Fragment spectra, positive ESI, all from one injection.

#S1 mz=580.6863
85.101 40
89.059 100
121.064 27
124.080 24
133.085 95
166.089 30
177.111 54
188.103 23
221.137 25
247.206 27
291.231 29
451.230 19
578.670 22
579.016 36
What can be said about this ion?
By mass alone: 133.085 C6H13O3+, 121.064 C8H9O+, 89.059 C4H9O2+, 85.101 C6H13+. No confident formula. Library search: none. Retention 6.2 min.

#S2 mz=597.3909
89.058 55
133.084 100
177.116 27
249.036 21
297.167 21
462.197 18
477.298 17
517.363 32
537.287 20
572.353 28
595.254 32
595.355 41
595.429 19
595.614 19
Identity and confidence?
No confident formula. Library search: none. Retention 5.8 min.

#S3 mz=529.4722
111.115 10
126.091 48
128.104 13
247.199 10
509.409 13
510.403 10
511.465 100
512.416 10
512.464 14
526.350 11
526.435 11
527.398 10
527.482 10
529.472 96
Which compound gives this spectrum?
By mass alone: 126.091 C7H12NO+. No confident formula. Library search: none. Retention 9.4 min.

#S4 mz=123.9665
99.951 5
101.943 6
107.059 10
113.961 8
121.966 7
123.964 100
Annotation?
Reads as inorganic or metal-containing ion. Estimated probability 0.65. Retention 7.1 min.

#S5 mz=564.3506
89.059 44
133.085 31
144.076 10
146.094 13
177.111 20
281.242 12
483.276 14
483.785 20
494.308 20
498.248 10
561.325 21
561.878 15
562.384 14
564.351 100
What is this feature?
By mass alone: 144.076 C5H10N3O2+, 89.059 C4H9O2+. No confident formula. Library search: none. Retention 5.8 min.

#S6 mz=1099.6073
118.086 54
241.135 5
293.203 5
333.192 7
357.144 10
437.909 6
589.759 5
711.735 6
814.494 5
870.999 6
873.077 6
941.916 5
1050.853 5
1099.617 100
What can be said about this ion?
By mass alone: 118.086 C5H12NO2+. No confident formula. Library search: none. Retention 5.4 min.

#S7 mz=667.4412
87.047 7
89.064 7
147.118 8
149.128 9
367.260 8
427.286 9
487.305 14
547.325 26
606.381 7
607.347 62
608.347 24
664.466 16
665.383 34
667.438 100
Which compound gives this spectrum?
No confident formula. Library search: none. Retention 6.8 min.

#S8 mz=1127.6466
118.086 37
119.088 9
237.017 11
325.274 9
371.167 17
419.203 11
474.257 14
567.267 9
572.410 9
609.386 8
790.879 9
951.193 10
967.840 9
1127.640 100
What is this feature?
Tentative composition C60H96NaO18+. Retention 5.5 min.

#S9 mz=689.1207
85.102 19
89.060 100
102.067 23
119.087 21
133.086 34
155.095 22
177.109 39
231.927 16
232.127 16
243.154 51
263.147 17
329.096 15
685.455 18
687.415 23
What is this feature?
By mass alone: 133.086 C6H13O3+, 89.060 C4H9O2+, 85.102 C6H13+. No confident formula. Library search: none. Retention 6.7 min.

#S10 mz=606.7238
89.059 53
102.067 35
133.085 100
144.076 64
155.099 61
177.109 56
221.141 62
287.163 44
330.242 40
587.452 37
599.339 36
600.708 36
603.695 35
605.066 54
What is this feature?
By mass alone: 144.076 C5H10N3O2+, 89.059 C4H9O2+. No confident formula. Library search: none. Retention 6.8 min.

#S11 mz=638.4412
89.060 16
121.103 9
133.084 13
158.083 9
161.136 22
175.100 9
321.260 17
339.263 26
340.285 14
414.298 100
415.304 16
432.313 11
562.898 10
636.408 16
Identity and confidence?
Likely formula C39H59NO6 ([M+H]+, ion C39H60NO6+). A better scan would help confirm this. Estimated probability 0.71. Retention 7.0 min.
Fragment ions: m/z 414.298 C26H40NO3+; m/z 340.285 C20H38NO3+

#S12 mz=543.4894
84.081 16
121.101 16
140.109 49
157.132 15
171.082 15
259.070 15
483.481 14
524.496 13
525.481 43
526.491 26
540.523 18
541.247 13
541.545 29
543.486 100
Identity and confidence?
By mass alone: 121.101 C9H13+, 84.081 C5H10N+. No confident formula. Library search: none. Retention 9.5 min.

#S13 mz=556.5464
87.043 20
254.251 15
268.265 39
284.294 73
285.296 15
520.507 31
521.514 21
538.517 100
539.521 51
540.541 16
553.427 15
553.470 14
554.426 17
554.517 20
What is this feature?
By mass alone: 87.043 C4H7O2+. No confident formula. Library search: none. Retention 9.5 min.

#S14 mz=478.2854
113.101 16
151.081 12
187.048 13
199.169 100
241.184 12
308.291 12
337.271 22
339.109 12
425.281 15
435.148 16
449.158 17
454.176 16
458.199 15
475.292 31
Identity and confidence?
No confident formula. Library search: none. Retention 5.6 min.

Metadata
Sample origin: Homo sapiens
Acquired on: maXis impact HD
Extract: 90% ethanol-water
Method: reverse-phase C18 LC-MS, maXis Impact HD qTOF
Material: stool (fecal swab)
Study: American Gut Phase 1 - Metabolomics
Accession: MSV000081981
